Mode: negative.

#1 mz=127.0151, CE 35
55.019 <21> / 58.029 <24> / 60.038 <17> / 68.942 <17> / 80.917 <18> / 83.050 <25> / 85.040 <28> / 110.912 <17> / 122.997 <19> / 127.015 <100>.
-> Tentative composition C4H3N2O3-. The spectrum may be mixed. Eluted at 5.4 min.

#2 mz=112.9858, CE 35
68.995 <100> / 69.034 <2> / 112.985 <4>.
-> [M-H]- of C2HF3O2; best candidate, uncertain: Trifluoroacetic acid, O=C(O)C(F)(F)F. (p = 0.51). Eluted at 5.4 min.
Structure candidates for C2HF3O2 [M-H]-, most likely first: Trifluoroacetic acid, O=C(O)C(F)(F)F, p=51% | 2,2-difluoro-2-hydroxyacetyl fluoride, O=C(F)C(O)(F)F, p=10% | difluoromethyl carbonofluoridate, O=C(F)OC(F)F, p=5% | none of these, p=34%
Assigned peaks: 68.995 = CF3- (loss of CO2) | 112.985 = C2F3O2- (precursor)

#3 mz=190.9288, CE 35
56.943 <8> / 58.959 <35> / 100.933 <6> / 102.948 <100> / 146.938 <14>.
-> Likely inorganic or metal-containing ion. (p = 0.80). Eluted at 5.4 min.

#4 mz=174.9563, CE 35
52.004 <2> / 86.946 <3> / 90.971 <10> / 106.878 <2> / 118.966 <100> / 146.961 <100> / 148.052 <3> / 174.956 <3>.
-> Likely calcium adduct ion: CaC3H3O6-. (p = 0.89). Eluted at 5.4 min.

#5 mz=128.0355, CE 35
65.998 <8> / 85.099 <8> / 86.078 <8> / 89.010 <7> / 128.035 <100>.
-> Ion formula C5H6NO3-; adduct and structure open. Eluted at 5.4 min.

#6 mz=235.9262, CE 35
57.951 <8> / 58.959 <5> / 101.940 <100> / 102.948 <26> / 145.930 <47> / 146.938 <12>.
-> Likely inorganic or metal-containing ion. (p = 0.80). Eluted at 5.4 min.

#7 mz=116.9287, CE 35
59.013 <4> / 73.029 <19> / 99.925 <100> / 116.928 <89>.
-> Likely inorganic or metal-containing ion. A better scan would help confirm this. (p = 0.78). Eluted at 5.4 min.

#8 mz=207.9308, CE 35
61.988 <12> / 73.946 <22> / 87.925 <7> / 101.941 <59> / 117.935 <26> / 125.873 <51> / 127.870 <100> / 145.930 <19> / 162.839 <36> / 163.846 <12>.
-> Likely inorganic or metal-containing ion. (p = 0.80). Eluted at 5.4 min.

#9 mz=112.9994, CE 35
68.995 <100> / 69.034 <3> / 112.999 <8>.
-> Ion formula C3HN2O3-; adduct and structure open. Much of the strong signal is not assigned to this ion. The spectrum may be mixed. Eluted at 5.4 min.

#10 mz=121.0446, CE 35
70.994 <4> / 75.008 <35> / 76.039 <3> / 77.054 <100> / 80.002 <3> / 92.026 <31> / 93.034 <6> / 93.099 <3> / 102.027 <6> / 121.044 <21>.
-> Neutral losses: CO2 to 77.054. The spectrum may be mixed. Eluted at 5.4 min.

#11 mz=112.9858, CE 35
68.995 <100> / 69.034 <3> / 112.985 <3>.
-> Likely formula C2HF3O2 ([M-H]-, ion C2F3O2-). (p = 0.88). Eluted at 5.5 min.
Structure candidates for C2HF3O2 [M-H]-, most likely first: Trifluoroacetic acid, O=C(O)C(F)(F)F, p=52% | none of these, p=48%
Assigned peaks: 68.995 = CF3- (loss of CO2) | 112.985 = C2F3O2- (precursor)

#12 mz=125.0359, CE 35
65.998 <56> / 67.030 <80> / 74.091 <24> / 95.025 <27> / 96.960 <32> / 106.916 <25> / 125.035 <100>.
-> Ion formula C5H5N2O2-; adduct and structure open. A better scan would help confirm this. (p = 0.90). Eluted at 5.5 min.
Assigned peaks: 65.998 = C3NO- (loss of C2H5NO) | 67.030 = C3H3N2- (loss of C2H2O2) | 95.025 = C4H3N2O- (loss of CH2O) | 125.035 = C5H5N2O2- (precursor)

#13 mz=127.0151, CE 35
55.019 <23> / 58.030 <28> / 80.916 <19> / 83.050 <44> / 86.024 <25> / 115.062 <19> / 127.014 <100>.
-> Likely formula C4H4N2O3 ([M-H]-, ion C4H3N2O3-). The spectrum may be mixed. Eluted at 5.5 min.

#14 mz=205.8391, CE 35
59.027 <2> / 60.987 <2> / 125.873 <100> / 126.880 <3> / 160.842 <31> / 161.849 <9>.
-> Likely inorganic or metal-containing ion. (p = 0.80). Eluted at 5.5 min.

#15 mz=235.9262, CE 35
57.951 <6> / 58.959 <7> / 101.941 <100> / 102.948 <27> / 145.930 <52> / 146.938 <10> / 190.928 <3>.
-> Likely inorganic or metal-containing ion. (p = 0.80). Eluted at 5.5 min.

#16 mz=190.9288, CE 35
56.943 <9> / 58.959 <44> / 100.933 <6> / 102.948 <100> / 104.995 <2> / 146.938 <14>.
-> Likely inorganic or metal-containing ion. (p = 0.80). Eluted at 5.5 min.

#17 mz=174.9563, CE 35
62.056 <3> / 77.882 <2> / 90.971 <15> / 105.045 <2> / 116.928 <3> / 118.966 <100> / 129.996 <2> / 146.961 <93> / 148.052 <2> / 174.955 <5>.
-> Likely calcium adduct ion: CaC3H3O6-. (p = 0.89). Eluted at 5.5 min.

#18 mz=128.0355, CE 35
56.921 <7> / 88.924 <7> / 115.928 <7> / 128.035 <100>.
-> Tentative composition C5H6NO3-. Eluted at 5.5 min.

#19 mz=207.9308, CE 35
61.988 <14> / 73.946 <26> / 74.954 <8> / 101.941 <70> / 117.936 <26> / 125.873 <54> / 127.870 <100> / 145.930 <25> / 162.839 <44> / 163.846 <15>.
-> Likely inorganic or metal-containing ion. (p = 0.80). Eluted at 5.5 min.

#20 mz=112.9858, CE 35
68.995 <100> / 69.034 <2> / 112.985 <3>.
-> Likely formula C2HF3O2 ([M-H]-, ion C2F3O2-). Likely class: Carboxylic acids and derivatives. (p = 0.88). Eluted at 5.5 min.
Structure candidates for C2HF3O2 [M-H]-, most likely first: Trifluoroacetic acid, O=C(O)C(F)(F)F, p=52% | none of these, p=48%
Assigned peaks: 68.995 = CF3- (loss of CO2) | 112.985 = C2F3O2- (precursor)

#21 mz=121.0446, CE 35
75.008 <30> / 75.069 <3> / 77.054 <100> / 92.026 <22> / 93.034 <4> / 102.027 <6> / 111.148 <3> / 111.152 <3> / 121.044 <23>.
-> Neutral losses: CO2 to 77.054. The spectrum may be mixed. Eluted at 5.5 min.

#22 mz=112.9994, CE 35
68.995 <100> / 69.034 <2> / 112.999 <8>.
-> Ion formula C3HN2O3-; adduct and structure open. Much of the strong signal is not assigned to this ion. The spectrum may be mixed. Eluted at 5.5 min.

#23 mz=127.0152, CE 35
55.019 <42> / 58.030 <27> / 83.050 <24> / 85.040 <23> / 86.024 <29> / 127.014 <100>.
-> Likely formula C4H4N2O3 ([M-H]-, ion C4H3N2O3-). The spectrum may be mixed. Eluted at 5.5 min.

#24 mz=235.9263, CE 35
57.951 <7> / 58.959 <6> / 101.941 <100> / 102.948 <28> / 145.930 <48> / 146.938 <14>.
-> Likely inorganic or metal-containing ion. (p = 0.80). Eluted at 5.5 min.

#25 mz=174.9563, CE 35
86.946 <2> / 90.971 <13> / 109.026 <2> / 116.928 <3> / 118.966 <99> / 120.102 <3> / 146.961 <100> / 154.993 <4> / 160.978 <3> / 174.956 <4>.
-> Likely calcium adduct ion: CaC3H3O6-. (p = 0.89). Eluted at 5.5 min.

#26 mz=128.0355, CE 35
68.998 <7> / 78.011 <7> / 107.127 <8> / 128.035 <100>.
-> Ion formula C5H6NO3-; adduct and structure open. Eluted at 5.5 min.

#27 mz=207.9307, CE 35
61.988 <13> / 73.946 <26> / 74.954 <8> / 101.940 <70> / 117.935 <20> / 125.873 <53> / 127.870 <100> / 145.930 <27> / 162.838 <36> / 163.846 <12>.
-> Likely inorganic or metal-containing ion. (p = 0.80). Eluted at 5.6 min.

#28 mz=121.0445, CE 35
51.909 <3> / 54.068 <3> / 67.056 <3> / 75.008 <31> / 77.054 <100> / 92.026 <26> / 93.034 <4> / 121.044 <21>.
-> Neutral losses: CO2 to 77.054. The spectrum may be mixed. Eluted at 5.6 min.

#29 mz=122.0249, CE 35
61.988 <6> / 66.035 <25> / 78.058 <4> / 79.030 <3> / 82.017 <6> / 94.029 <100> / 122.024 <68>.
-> Neutral losses: CO to 94.029. Tentative formulas, best first: C6H4NO2-, score 0.90. If right, neutral C6H5NO2, [M-H]-. If C6H4NO2-: assigned ions: 94.029 C5H4NO-, 66.035 C4H4N-. The spectrum may be mixed. Eluted at 5.6 min.

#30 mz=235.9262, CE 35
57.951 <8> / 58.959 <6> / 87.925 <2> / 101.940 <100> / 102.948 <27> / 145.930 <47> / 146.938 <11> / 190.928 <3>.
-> Likely inorganic or metal-containing ion. (p = 0.80). Eluted at 5.6 min.

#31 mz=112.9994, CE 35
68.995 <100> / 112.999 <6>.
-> Ion formula C3HN2O3-; adduct and structure open. Much of the strong signal is not assigned to this ion. The spectrum may be mixed. Eluted at 5.6 min.

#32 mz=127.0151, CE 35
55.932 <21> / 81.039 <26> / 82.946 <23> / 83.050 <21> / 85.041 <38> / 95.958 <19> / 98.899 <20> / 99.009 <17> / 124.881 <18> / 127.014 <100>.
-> Tentative composition C4H3N2O3-. The spectrum may be mixed. Eluted at 5.6 min.

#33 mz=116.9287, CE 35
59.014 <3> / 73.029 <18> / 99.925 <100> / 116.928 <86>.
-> Likely inorganic or metal-containing ion. A better scan would help confirm this. (p = 0.78). Eluted at 5.6 min.

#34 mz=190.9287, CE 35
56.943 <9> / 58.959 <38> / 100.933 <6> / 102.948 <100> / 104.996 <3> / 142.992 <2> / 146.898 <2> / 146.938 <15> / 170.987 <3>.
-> Likely inorganic or metal-containing ion. (p = 0.80). Eluted at 5.6 min.

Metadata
Sample origin: Homo sapiens
Instrument: Thermo Orbitrap Fusion Lumos Tribrid
Preparation in this study: Untargeted LC-MS on Orbitrap Fusion Lumos, HILIC and reversed-phase columns, each in positive and negative ionisation modes.
Material: pre-infusion CD19 CAR-T cells
Clinical group: leukemia
Method: reversed-phase negative mode
Run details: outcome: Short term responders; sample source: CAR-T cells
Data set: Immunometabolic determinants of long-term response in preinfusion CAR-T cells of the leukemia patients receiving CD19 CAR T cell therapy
